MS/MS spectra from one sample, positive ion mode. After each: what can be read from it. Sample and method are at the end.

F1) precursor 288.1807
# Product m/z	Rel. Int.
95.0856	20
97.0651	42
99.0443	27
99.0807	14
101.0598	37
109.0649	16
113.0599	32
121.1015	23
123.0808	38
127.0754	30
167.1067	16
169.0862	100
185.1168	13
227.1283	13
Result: Ion C14H26NO5+, likely [M+NH4]+ of C14H22O5; structure open. It comes off at 3.5 min.
Peak formulas, by exact mass: 95.0856 = C7H11+; 97.0651 = C6H9O+; 99.0443 = C5H7O2+; 99.0807 = C6H11O+; 101.0598 = C5H9O2+; 109.0649 = C7H9O+; 113.0599 = C6H9O2+; 121.1015 = C9H13+; 127.0754 = C7H11O2+; 167.1067 = C10H15O2+; 169.0862 = C9H13O3+; 185.1168 = C10H17O3+; 227.1283 = C12H19O4+

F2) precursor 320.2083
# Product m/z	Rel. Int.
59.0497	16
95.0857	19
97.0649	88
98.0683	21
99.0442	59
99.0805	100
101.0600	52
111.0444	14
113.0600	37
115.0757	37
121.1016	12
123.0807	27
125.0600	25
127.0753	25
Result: Ion C15H30NO6+, likely [M+NH4]+ of C15H26O6; structure open. It comes off at 3.4 min.
Structure candidates for C15H26O6 [M+NH4]+, most likely first: CC1(C)OCC(C2OC(C)(C)OC2C2COC(C)(C)O2)O1 (0.13); CC1(C)OCC(C2OC(C)(C)OC3COC(C)(C)OC32)O1 (0.04); none of these (0.83)
Peak formulas, by exact mass: 59.0497 = C3H7O+; 95.0857 = C7H11+; 97.0649 = C6H9O+; 99.0442 = C5H7O2+; 99.0805 = C6H11O+; 101.0600 = C5H9O2+; 111.0444 = C6H7O2+; 113.0600 = C6H9O2+; 115.0757 = C6H11O2+; 121.1016 = C9H13+; 125.0600 = C7H9O2+; 127.0753 = C7H11O2+

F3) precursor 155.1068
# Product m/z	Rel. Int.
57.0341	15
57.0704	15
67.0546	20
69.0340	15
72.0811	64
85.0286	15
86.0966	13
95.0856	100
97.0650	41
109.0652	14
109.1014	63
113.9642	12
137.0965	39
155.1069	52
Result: Neutral losses: H2O to 137.0965, CH2O2 to 109.1014, C2H6O to 109.0652, C2H4O2 to 95.0856. Fragments with one fitting formula: 137.0965 C9H13O+, 109.1014 C8H13+, 109.0652 C7H9O+, 97.0650 C6H9O+, 95.0856 C7H11+, 86.0966 C5H12N+, 85.0286 C4H5O2+, 69.0340 C4H5O+, 67.0546 C5H7+, 57.0704 C4H9+, 57.0341 C3H5O+. It comes off at 3.7 min.

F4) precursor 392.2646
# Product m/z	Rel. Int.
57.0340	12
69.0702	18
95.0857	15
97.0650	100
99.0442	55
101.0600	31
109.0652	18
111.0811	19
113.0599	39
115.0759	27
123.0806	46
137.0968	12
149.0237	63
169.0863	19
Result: Ion C19H38NO7+, likely [M+NH4]+ of C19H34O7; structure open. It comes off at 3.5 min.
Peak formulas, by exact mass: 57.0340 = C3H5O+; 69.0702 = C5H9+; 95.0857 = C7H11+; 97.0650 = C6H9O+; 99.0442 = C5H7O2+; 101.0600 = C5H9O2+; 109.0652 = C7H9O+; 111.0811 = C7H11O+; 113.0599 = C6H9O2+; 115.0759 = C6H11O2+; 137.0968 = C9H13O+; 149.0237 = C8H5O3+; 169.0863 = C9H13O3+

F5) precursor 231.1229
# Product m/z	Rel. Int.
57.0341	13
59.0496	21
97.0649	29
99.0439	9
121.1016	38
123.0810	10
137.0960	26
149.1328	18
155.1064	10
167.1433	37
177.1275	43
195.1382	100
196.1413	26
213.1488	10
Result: Ion formula C11H19O5+; adduct and structure open. This ion alone may not settle the call. It comes off at 3.8 min.

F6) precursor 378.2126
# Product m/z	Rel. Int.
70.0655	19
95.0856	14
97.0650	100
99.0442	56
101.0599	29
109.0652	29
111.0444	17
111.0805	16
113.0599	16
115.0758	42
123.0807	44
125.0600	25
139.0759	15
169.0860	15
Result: Ion C17H32NO8+, likely [M+NH4]+ of C17H28O8; structure open. It comes off at 3.0 min.
Structure candidates for C17H28O8 [M+NH4]+, most likely first: COC(=O)C1OC(C)(C)OC1C1OC(C)(C)OC1C1COC(C)(C)O1 (0.25); CC1(C)OCC(C2OC(C)(C)OC2C(O)C2OC(C)(C)OCC2=O)O1 (0.07); none of these (0.68)
Peak formulas, by exact mass: 95.0856 = C7H11+; 97.0650 = C6H9O+; 99.0442 = C5H7O2+; 101.0599 = C5H9O2+; 109.0652 = C7H9O+; 111.0444 = C6H7O2+; 111.0805 = C7H11O+; 113.0599 = C6H9O2+; 115.0758 = C6H11O2+; 125.0600 = C7H9O2+; 139.0759 = C8H11O2+; 169.0860 = C9H13O3+

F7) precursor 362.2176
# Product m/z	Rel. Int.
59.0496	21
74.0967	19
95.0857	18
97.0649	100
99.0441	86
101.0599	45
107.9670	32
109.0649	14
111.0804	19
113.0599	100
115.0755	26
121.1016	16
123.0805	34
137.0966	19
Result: Ion C17H32NO7+, likely [M+NH4]+ of C17H28O7; structure open. It comes off at 3.7 min.
Peak formulas, by exact mass: 59.0496 = C3H7O+; 95.0857 = C7H11+; 97.0649 = C6H9O+; 99.0441 = C5H7O2+; 101.0599 = C5H9O2+; 109.0649 = C7H9O+; 111.0804 = C7H11O+; 113.0599 = C6H9O2+; 115.0755 = C6H11O2+; 121.1016 = C9H13+; 137.0966 = C9H13O+

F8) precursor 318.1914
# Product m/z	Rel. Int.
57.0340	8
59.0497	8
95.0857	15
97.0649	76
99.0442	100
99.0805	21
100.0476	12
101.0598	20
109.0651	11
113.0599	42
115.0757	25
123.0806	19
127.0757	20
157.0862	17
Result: Ion C15H28NO6+, likely [M+NH4]+ of C15H24O6; structure open. It comes off at 3.4 min.
Structure candidates for C15H24O6 [M+NH4]+, most likely first: CC=COC1C(C2COC(C)(C)O2)OC2OC(C)(C)OC21 (0.11); none of these (0.89)
Peak formulas, by exact mass: 57.0340 = C3H5O+; 59.0497 = C3H7O+; 95.0857 = C7H11+; 97.0649 = C6H9O+; 99.0442 = C5H7O2+; 99.0805 = C6H11O+; 101.0598 = C5H9O2+; 109.0651 = C7H9O+; 113.0599 = C6H9O2+; 115.0757 = C6H11O2+; 127.0757 = C7H11O2+; 157.0862 = C8H13O3+

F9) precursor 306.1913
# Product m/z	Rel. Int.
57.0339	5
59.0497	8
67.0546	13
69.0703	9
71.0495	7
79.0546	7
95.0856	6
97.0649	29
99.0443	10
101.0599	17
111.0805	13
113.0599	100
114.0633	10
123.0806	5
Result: Ion C14H28NO6+, likely [M+NH4]+ of C14H24O6; structure open. It comes off at 3.6 min.
Peak formulas, by exact mass: 57.0339 = C3H5O+; 59.0497 = C3H7O+; 67.0546 = C5H7+; 69.0703 = C5H9+; 71.0495 = C4H7O+; 79.0546 = C6H7+; 95.0856 = C7H11+; 97.0649 = C6H9O+; 99.0443 = C5H7O2+; 101.0599 = C5H9O2+; 111.0805 = C7H11O+; 113.0599 = C6H9O2+

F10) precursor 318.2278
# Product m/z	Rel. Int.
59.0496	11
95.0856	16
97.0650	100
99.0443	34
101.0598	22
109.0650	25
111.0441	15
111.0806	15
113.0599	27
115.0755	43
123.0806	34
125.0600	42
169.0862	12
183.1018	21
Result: Ion C16H32NO5+, likely [M+NH4]+ of C16H28O5; structure open. It comes off at 3.2 min.
Peak formulas, by exact mass: 59.0496 = C3H7O+; 95.0856 = C7H11+; 97.0650 = C6H9O+; 99.0443 = C5H7O2+; 101.0598 = C5H9O2+; 109.0650 = C7H9O+; 111.0441 = C6H7O2+; 111.0806 = C7H11O+; 113.0599 = C6H9O2+; 115.0755 = C6H11O2+; 125.0600 = C7H9O2+; 169.0862 = C9H13O3+

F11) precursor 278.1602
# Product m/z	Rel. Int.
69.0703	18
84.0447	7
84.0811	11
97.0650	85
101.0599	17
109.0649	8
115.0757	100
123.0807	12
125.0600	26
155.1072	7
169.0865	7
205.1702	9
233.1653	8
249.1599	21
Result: Ion C12H24NO6+, likely [M+NH4]+ of C12H20O6; structure open. It comes off at 3.0 min.
Peak formulas, by exact mass: 69.0703 = C5H9+; 97.0650 = C6H9O+; 101.0599 = C5H9O2+; 109.0649 = C7H9O+; 115.0757 = C6H11O2+; 125.0600 = C7H9O2+; 155.1072 = C9H15O2+; 169.0865 = C9H13O3+

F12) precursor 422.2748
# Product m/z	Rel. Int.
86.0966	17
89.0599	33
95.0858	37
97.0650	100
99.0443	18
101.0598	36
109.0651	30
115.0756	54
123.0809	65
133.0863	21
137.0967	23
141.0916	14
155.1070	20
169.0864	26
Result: Ion C20H40NO8+, likely [M+NH4]+ of C20H36O8; structure open. It comes off at 3.1 min.
Peak formulas, by exact mass: 89.0599 = C4H9O2+; 95.0858 = C7H11+; 97.0650 = C6H9O+; 99.0443 = C5H7O2+; 101.0598 = C5H9O2+; 109.0651 = C7H9O+; 115.0756 = C6H11O2+; 133.0863 = C6H13O3+; 137.0967 = C9H13O+; 141.0916 = C8H13O2+; 155.1070 = C9H15O2+; 169.0864 = C9H13O3+

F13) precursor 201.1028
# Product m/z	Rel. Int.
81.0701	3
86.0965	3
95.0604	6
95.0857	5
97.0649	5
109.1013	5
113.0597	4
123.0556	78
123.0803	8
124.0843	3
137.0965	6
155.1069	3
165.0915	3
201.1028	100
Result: Ion C12H13N2O+, likely [M+H]+ of C12H12N2O; structure open. It comes off at 3.1 min.
Peak formulas, by exact mass: 95.0604 = C5H7N2+; 97.0649 = C6H9O+; 123.0556 = C6H7N2O+; 201.1028 = C12H13N2O+ (precursor)

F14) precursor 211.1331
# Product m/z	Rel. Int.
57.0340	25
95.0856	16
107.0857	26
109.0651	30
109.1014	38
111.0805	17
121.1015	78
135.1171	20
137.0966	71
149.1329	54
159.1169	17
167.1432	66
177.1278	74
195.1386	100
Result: Ion formula C12H19O3+; adduct and structure open. It comes off at 3.8 min.
Peak formulas, by exact mass: 57.0340 = C3H5O+; 95.0856 = C7H11+; 107.0857 = C8H11+; 109.0651 = C7H9O+; 109.1014 = C8H13+; 111.0805 = C7H11O+; 121.1015 = C9H13+; 135.1171 = C10H15+; 137.0966 = C9H13O+; 149.1329 = C11H17+; 167.1432 = C11H19O+

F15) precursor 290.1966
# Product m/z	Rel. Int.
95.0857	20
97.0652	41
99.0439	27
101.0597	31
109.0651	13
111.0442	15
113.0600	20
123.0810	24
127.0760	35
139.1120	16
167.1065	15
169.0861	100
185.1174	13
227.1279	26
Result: Ion C14H28NO5+, likely [M+NH4]+ of C14H24O5; structure open. It comes off at 3.4 min.
Peak formulas, by exact mass: 95.0857 = C7H11+; 97.0652 = C6H9O+; 99.0439 = C5H7O2+; 101.0597 = C5H9O2+; 109.0651 = C7H9O+; 111.0442 = C6H7O2+; 113.0600 = C6H9O2+; 127.0760 = C7H11O2+; 139.1120 = C9H15O+; 185.1174 = C10H17O3+; 227.1279 = C12H19O4+

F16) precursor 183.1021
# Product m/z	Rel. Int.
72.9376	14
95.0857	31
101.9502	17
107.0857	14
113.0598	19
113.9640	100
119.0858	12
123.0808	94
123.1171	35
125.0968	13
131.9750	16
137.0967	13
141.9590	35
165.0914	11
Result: Ion C10H15O3+, likely [M+H]+ of C10H14O3; structure open. It comes off at 3.0 min.
Peak formulas, by exact mass: 95.0857 = C7H11+; 107.0857 = C8H11+; 113.0598 = C6H9O2+; 119.0858 = C9H11+; 125.0968 = C8H13O+; 137.0967 = C9H13O+; 165.0914 = C10H13O2+

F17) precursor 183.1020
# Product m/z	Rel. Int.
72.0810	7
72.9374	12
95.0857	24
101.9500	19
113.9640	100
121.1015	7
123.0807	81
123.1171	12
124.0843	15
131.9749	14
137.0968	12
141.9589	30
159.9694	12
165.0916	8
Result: Ion C10H15O3+, likely [M+H]+ of C10H14O3; structure open. Much of the strong signal is not assigned to this ion. It comes off at 3.7 min.

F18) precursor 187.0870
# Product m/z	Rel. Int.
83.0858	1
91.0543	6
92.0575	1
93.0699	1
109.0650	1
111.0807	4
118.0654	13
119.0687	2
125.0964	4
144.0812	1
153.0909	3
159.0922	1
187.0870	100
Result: Best ion formula, uncertain: C11H11N2O+. It comes off at 3.3 min.
Peak formulas, by exact mass: 91.0543 = C7H7+; 93.0699 = C7H9+; 109.0650 = C7H9O+; 118.0654 = C8H8N+; 144.0812 = C10H10N+; 159.0922 = C10H11N2+; 187.0870 = C11H11N2O+ (precursor)

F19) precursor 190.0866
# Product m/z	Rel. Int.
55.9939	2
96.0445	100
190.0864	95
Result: Ion C11H12NO2+, likely [M+H]+ of C11H11NO2; structure open. A better scan would help confirm this. It comes off at 3.3 min.
Peak formulas, by exact mass: 96.0445 = C5H6NO+; 190.0864 = C11H12NO2+ (precursor)

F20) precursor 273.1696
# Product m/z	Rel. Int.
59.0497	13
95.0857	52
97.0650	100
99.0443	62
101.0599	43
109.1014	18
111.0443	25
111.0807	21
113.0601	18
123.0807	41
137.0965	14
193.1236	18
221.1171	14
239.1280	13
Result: Fragments with one fitting formula: 137.0965 C9H13O+, 113.0601 C6H9O2+, 111.0807 C7H11O+, 111.0443 C6H7O2+, 109.1014 C8H13+, 101.0599 C5H9O2+, 99.0443 C5H7O2+, 97.0650 C6H9O+, 95.0857 C7H11+, 59.0497 C3H7O+. It comes off at 3.2 min.

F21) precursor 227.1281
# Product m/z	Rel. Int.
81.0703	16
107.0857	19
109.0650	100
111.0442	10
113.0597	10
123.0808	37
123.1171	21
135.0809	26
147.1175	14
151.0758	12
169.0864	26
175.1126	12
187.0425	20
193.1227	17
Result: Ion C12H19O4+, likely [M+H]+ of C12H18O4; structure open. It comes off at 3.0 min.
Peak formulas, by exact mass: 81.0703 = C6H9+; 107.0857 = C8H11+; 109.0650 = C7H9O+; 111.0442 = C6H7O2+; 113.0597 = C6H9O2+; 123.1171 = C9H15+; 135.0809 = C9H11O+; 147.1175 = C11H15+; 151.0758 = C9H11O2+; 169.0864 = C9H13O3+

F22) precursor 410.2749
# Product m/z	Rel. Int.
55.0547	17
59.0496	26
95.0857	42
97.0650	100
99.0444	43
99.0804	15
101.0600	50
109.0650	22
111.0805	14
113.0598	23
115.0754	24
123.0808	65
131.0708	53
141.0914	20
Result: Ion C19H40NO8+, likely [M+NH4]+ of C19H36O8; structure open. It comes off at 3.2 min.
Peak formulas, by exact mass: 55.0547 = C4H7+; 59.0496 = C3H7O+; 95.0857 = C7H11+; 97.0650 = C6H9O+; 99.0444 = C5H7O2+; 99.0804 = C6H11O+; 101.0600 = C5H9O2+; 109.0650 = C7H9O+; 111.0805 = C7H11O+; 113.0598 = C6H9O2+; 115.0754 = C6H11O2+; 131.0708 = C6H11O3+; 141.0914 = C8H13O2+

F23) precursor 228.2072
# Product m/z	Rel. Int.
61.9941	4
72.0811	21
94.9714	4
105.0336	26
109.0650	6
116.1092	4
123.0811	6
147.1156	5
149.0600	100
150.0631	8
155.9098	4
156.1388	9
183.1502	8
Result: Best ion formula, uncertain: C12H26N3O+. A better scan would help confirm this. Much of the strong signal is not assigned to this ion. It comes off at 3.2 min.

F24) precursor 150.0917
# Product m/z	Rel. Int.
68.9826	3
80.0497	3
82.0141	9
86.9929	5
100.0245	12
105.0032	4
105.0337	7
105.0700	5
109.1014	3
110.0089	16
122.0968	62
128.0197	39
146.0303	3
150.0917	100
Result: Ion formula C9H12NO+; adduct and structure open. It comes off at 3.0 min.

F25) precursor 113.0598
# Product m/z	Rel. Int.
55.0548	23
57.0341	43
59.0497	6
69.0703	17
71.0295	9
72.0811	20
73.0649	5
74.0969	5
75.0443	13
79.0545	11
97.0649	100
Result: Ion formula C6H9O2+; adduct and structure open. It comes off at 3.6 min.

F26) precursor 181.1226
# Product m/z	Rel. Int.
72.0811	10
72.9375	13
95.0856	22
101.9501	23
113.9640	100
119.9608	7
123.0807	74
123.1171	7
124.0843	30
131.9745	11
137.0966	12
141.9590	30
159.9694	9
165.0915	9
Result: Ion formula C11H17O2+; adduct and structure open. A better scan would help confirm this. Much of the strong signal is not assigned to this ion. It comes off at 3.5 min.

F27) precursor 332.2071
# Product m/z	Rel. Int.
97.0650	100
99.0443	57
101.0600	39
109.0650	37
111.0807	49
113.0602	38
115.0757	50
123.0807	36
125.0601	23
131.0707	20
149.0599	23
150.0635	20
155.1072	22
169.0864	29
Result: Ion C16H30NO6+, likely [M+NH4]+ of C16H26O6; structure open. It comes off at 3.2 min.
Peak formulas, by exact mass: 97.0650 = C6H9O+; 99.0443 = C5H7O2+; 101.0600 = C5H9O2+; 109.0650 = C7H9O+; 111.0807 = C7H11O+; 113.0602 = C6H9O2+; 115.0757 = C6H11O2+; 125.0601 = C7H9O2+; 131.0707 = C6H11O3+; 149.0599 = C9H9O2+; 155.1072 = C9H15O2+; 169.0864 = C9H13O3+

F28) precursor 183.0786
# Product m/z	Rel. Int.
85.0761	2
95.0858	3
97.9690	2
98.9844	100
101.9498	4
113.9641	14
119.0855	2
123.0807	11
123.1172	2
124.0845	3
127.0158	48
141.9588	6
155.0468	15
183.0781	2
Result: [M+H]+ of C6H15O4P; a weak lead is Triethyl phosphate, CCOP(=O)(OCC)OCC or something close to it. A better scan would help confirm this. It comes off at 3.1 min.
Structure candidates for C6H15O4P [M+H]+, most likely first: Triethyl phosphate, CCOP(=O)(OCC)OCC (0.17); none of these (0.83)
Peak formulas, by exact mass: 98.9844 = H4O4P+; 127.0158 = C2H8O4P+; 155.0468 = C4H12O4P+; 183.0781 = C6H16O4P+ (precursor)

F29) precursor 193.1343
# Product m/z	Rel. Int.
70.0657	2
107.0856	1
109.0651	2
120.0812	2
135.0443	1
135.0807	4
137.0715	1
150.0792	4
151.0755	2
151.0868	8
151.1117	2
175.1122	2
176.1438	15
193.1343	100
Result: Best ion formula, uncertain: C11H17N2O+. It comes off at 3.0 min.
Structure candidates for C11H16N2O [M+H]+, most likely first: Le-pyrrolopyrazine B, CC(C)Cc1ncc2n(c1=O)CCC2 (0.13); none of these (0.87)
Peak formulas, by exact mass: 70.0657 = C4H8N+; 107.0856 = C8H11+; 109.0651 = C7H9O+; 120.0812 = C8H10N+; 135.0807 = C9H11O+; 137.0715 = C7H9N2O+; 150.0792 = C8H10N2O+•; 151.0868 = C8H11N2O+; 151.1117 = C10H15O+; 193.1343 = C11H17N2O+ (precursor)

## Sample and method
Organism or sample type: Homo sapiens
Acquired on: Q Exactive
Study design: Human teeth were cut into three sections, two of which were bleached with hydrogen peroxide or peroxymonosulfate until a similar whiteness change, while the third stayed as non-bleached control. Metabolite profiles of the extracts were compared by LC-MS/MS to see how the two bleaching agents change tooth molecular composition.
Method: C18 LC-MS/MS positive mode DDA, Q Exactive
Material: tooth crown (enamel and dentin)
Treatment: peroxymonosulfate bleaching
Data set: phase 3 300 human teeth samples
